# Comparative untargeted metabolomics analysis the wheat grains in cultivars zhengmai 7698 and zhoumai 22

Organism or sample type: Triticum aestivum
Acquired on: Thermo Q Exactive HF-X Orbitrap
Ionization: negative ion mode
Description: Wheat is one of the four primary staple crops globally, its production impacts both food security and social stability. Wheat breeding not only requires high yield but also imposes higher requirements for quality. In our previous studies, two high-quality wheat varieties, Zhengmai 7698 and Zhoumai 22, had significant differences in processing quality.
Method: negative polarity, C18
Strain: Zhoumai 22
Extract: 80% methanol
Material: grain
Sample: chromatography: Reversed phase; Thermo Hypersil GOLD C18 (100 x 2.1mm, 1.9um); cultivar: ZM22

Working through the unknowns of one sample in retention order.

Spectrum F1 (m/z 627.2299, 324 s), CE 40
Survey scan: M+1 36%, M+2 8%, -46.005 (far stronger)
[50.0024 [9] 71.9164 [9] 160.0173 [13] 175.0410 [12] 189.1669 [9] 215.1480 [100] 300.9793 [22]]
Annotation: Composition C29H39O15-; not identified further. Another ion of the same compound would help confirm this. Some main peaks are unassigned, so the spectrum may be mixed.

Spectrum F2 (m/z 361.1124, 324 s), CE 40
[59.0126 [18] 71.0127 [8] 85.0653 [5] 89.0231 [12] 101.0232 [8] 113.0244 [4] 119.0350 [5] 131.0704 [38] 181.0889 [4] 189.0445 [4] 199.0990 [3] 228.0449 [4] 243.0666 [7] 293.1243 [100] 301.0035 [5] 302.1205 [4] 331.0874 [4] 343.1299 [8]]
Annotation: Composition C13H22NaO10-; not identified further. Another ion of the same compound would help confirm this. The spectrum may be mixed.

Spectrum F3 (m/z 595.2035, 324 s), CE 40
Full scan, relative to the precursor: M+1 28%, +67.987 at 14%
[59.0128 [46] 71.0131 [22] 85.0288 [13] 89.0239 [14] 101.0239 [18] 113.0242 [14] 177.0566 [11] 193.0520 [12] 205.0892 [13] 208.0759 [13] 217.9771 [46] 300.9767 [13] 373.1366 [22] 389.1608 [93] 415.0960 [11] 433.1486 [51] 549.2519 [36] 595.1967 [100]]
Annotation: Composition C28H35O14-; not identified further. This scan alone may not settle the call.

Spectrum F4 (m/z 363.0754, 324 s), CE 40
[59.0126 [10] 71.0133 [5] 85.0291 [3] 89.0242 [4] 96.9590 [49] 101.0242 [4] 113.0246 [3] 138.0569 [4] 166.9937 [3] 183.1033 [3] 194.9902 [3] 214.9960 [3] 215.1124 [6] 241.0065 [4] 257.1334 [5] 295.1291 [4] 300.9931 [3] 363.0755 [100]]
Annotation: Ion formula probably C14H19O9S-. This spectrum alone may not be enough to confirm it. Estimated probability 0.61. The spectrum may be mixed.
Assigned peaks: m/z 59.0126 C2H3O2-; m/z 71.0133 C3H3O2-; m/z 85.0291 C4H5O2-; m/z 89.0242 C3H5O3-; m/z 96.9590 HO4S-; m/z 101.0242 C4H5O3-; m/z 113.0246 C5H5O3-; m/z 363.0755 C14H19O9S- precursor

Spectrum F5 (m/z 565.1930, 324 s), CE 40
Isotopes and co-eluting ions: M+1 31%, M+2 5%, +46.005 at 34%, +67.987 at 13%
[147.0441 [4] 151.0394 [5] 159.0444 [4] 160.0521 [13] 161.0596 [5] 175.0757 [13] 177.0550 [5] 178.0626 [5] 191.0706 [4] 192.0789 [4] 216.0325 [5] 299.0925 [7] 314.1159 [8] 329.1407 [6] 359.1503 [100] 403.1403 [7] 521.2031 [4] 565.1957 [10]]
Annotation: C27H33O13-; most likely C27H34O13 as [M-H]-. No structure assigned.

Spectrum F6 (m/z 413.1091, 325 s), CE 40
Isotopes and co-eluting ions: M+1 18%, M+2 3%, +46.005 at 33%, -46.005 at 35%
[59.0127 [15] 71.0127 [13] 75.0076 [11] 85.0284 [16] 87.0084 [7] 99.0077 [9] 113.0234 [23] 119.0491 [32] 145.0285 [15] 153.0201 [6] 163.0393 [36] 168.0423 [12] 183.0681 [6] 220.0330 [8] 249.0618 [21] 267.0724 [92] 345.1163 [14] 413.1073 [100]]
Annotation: Composition C18H21O11-; not identified further. Estimated probability 1.00.
Assigned peaks: m/z 59.0127 C2H3O2-; m/z 71.0127 C3H3O2-; m/z 75.0076 C2H3O3-; m/z 85.0284 C4H5O2-; m/z 87.0084 C3H3O3-; m/z 99.0077 C4H3O3-; m/z 113.0234 C5H5O3-; m/z 119.0491 C8H7O-; m/z 145.0285 C9H5O2-; m/z 163.0393 C9H7O3-; m/z 168.0423 C8H8O4-•; m/z 413.1073 C18H21O11- precursor

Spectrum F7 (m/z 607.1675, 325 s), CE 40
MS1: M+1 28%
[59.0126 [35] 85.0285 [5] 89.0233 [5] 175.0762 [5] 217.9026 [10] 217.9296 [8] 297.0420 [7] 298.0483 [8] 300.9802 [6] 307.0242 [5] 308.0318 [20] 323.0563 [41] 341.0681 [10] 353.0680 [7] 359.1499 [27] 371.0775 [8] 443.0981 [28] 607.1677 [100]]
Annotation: No annotation.

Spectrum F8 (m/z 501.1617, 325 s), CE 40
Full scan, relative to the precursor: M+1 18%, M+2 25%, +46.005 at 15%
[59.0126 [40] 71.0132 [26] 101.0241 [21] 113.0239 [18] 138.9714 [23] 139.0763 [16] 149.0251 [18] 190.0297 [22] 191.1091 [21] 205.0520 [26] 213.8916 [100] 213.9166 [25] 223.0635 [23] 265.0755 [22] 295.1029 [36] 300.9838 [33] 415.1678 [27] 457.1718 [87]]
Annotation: Composition C22H29O13-; not identified further. Another ion of the same compound would help confirm this.
